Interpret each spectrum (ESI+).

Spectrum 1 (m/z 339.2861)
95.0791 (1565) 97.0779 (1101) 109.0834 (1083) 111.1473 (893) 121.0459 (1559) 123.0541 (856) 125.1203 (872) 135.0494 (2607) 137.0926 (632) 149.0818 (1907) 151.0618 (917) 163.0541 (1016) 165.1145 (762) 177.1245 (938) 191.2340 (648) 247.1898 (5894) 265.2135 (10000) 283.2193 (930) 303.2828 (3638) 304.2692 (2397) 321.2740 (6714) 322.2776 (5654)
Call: Ion formula C21H39O3+; adduct and structure open. A better scan would help confirm this. Some main peaks are unassigned, so the spectrum may be mixed. Retention 3429 s.

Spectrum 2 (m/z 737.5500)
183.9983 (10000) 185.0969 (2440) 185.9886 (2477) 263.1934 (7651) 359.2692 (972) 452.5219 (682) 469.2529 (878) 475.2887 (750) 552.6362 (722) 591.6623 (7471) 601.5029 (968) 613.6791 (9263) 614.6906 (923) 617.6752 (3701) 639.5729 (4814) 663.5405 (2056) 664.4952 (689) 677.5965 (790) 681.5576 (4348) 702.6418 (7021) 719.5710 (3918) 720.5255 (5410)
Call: Best ion formula, uncertain: C42H78N2O6P+. A better scan would help confirm this. Retention 3442 s.

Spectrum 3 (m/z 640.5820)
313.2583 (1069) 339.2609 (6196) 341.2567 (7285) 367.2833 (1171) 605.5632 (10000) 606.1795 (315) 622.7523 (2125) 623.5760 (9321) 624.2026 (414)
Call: Best ion formula, uncertain: C39H78NO5+. A better scan would help confirm this. Some main peaks are unassigned, so the spectrum may be mixed. Retention 3416 s.

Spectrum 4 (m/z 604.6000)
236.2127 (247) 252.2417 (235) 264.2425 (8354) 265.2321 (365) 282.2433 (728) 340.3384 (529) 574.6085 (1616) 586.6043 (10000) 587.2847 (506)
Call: Ion formula C40H78NO2+; adduct and structure open. A better scan would help confirm this. Some main peaks are unassigned, so the spectrum may be mixed. Retention 3489 s.

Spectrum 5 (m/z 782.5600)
184.0263 (5083) 390.3403 (264) 392.2910 (600) 408.3925 (225) 420.3184 (502) 599.5233 (1628) 602.6125 (421) 620.6219 (204) 627.5641 (289) 641.6285 (1241) 723.5212 (10000) [C40H77NaO7P+ (loss of C2H5NO)] 724.6390 (209) 739.6016 (205) 764.5835 (352)
Call: Best ion formula, uncertain: C42H82NNaO8P+. Likely class: Glycerophospholipids. A better scan would help confirm this. Retention 3488 s.

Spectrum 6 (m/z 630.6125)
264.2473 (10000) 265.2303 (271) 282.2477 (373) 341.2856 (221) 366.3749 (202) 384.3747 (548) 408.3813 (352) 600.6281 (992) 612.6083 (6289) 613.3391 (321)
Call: Ion formula C42H80NO2+; adduct and structure open. A better scan would help confirm this. Retention 3441 s.

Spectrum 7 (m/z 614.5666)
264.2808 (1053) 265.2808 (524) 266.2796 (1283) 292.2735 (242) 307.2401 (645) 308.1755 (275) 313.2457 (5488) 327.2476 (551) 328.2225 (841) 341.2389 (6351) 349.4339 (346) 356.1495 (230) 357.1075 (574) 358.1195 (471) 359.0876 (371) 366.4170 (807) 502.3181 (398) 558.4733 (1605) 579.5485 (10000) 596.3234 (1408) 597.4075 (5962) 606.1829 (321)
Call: Best ion formula, uncertain: C37H76NO5+. Retention 3434 s.

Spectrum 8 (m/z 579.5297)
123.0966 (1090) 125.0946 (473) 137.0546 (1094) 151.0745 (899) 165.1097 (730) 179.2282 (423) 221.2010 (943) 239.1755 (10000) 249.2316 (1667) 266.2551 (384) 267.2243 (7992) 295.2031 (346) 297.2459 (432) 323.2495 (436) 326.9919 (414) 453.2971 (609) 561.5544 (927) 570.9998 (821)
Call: Ion formula C37H71O4+; adduct and structure open. A better scan would help confirm this. Retention 3432 s.

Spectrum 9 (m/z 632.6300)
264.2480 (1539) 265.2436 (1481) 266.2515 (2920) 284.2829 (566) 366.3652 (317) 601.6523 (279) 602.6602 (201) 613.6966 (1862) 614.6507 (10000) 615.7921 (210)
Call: Best ion formula, uncertain: C42H82NO2+. A better scan would help confirm this. Some main peaks are unassigned, so the spectrum may be mixed. Retention 3446 s.

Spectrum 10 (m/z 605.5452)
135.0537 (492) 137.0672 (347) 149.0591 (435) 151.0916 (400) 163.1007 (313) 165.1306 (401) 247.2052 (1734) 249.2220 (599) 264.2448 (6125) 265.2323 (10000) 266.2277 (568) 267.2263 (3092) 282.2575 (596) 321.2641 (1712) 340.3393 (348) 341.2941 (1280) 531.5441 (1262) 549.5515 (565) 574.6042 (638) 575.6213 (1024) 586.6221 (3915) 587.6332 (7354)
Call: Ion formula C39H73O4+; adduct and structure open. A better scan would help confirm this. Retention 3473 s.

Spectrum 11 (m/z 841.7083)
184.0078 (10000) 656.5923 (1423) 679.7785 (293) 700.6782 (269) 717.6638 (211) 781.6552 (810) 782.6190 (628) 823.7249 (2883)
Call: Best ion formula, uncertain: C49H98N2O6P+. A better scan would help confirm this. Retention 3496 s.

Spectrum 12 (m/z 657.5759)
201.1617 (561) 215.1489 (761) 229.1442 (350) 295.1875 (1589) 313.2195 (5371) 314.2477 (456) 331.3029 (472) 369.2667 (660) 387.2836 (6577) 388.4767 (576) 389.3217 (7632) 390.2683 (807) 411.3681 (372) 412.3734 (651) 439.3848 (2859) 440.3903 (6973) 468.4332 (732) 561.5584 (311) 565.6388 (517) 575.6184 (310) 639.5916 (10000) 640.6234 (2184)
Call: Ion formula C43H77O4+; adduct and structure open. A better scan would help confirm this. Some main peaks are unassigned, so the spectrum may be mixed. Retention 3450 s.

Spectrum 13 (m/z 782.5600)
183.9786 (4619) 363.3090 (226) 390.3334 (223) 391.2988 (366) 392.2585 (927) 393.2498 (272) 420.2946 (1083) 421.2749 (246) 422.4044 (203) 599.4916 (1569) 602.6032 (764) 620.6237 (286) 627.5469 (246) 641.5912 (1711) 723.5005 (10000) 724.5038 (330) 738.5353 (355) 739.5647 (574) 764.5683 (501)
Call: Best ion formula, uncertain: C42H82NNaO8P+. Retention 3421 s.

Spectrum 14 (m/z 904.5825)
184.0356 (10000) [C4H11NO5P+] 184.9827 (420) [C3H6O7P+] 299.0137 (220) 552.4208 (265) 577.4734 (212) 592.5329 (850) 603.6813 (1005) 604.6312 (401) 605.6329 (1622) 763.7759 (448) 768.6665 (1345) 782.7490 (336) 817.6113 (233) 822.5763 (228) 845.7188 (205) 887.8294 (972)
Call: Best ion formula, uncertain: C47H87NO13P+. Retention 3448 s.

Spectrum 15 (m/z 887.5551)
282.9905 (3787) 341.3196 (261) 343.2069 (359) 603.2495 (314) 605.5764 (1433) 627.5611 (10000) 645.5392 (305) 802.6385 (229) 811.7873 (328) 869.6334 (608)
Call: Tentatively the lipid PI 38:4 (C47H83O13P, [M+H]+). A better scan would help confirm this. Retention 3452 s.

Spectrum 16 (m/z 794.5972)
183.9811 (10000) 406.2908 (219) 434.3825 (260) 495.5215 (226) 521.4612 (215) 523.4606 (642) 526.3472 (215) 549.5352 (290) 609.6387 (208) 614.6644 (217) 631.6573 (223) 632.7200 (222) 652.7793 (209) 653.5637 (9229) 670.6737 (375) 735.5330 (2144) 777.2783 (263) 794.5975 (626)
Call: Best ion formula, uncertain: C46H85NO7P+. A better scan would help confirm this. Retention 3436 s.

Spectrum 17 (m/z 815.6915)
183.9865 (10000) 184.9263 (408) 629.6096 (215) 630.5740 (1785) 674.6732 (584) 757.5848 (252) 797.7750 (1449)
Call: Best ion formula, uncertain: C47H96N2O6P+. Retention 3461 s.

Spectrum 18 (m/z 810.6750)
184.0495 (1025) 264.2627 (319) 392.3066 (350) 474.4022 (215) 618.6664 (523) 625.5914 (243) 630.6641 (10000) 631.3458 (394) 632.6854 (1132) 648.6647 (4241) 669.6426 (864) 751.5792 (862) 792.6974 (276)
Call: Best ion formula, uncertain: C48H92NO8+. A better scan would help confirm this. Retention 3468 s.

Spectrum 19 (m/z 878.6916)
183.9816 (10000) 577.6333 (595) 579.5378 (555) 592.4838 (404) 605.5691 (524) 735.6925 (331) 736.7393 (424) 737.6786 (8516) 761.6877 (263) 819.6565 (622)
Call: Best ion formula, uncertain: C52H97NO7P+. Some main peaks are unassigned, so the spectrum may be mixed. Retention 3482 s.

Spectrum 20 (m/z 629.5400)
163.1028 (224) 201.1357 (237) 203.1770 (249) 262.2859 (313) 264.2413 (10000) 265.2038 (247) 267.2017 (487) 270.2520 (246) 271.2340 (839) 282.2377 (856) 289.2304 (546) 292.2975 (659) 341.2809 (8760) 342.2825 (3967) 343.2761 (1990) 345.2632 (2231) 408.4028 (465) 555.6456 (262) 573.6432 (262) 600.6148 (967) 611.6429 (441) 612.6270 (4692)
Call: Best ion formula, uncertain: C41H71O4+. What was isolated is the M+2 isotope of that ion. Retention 3451 s.

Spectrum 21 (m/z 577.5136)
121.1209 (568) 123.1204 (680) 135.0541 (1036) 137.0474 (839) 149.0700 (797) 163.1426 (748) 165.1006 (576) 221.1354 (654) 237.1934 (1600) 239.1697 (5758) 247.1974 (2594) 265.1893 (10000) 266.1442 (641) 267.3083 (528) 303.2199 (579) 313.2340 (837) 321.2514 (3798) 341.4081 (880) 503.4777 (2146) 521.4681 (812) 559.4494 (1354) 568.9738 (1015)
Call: Best ion formula, uncertain: C37H69O4+. A better scan would help confirm this. Retention 3475 s.

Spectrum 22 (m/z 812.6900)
184.0286 (2002) 207.9613 (395) 605.5702 (357) 627.5725 (10000) 628.5920 (246) 630.6327 (328) 631.6643 (740) 632.6554 (2964) 634.7201 (254) 649.6843 (427) [C44H89O2+] 650.6792 (3071) [C43H88NO2+] 651.7219 (325) 671.7134 (788) 714.6422 (214) 725.5840 (438) [C43H81O8+ (loss of C5H13N)] 753.6053 (905) 756.5306 (796) 794.7203 (6680)
Call: Tentatively the lipid HexCer 42:0;O3 (C48H95NO9, [M+H-H2O]+). A better scan would help confirm this. Retention 3498 s.

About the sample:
Source: Homo sapiens
Acquired on: LTQ Orbitrap Velos
Preparation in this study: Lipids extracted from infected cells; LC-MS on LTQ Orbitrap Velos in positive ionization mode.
Study design: Lipidomics of human 2B4 cells mock-infected or infected with icSARS-CoV or the icSARS-CoV delta ORF6 mutant at MOI 5. Cells were harvested over a time course from 0 to 72 h post-infection, with replicates per group.
Treatment: icSARS-CoV delta ORF6 mutant infection
Dose: MOI 5
Material: cells
Time: 12 h post-infection
Method: lipidomics, positive ionization, LTQ Orbitrap Velos
Strain: 2B4
Data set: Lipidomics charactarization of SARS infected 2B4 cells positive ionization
Tags: proteomics
MassIVE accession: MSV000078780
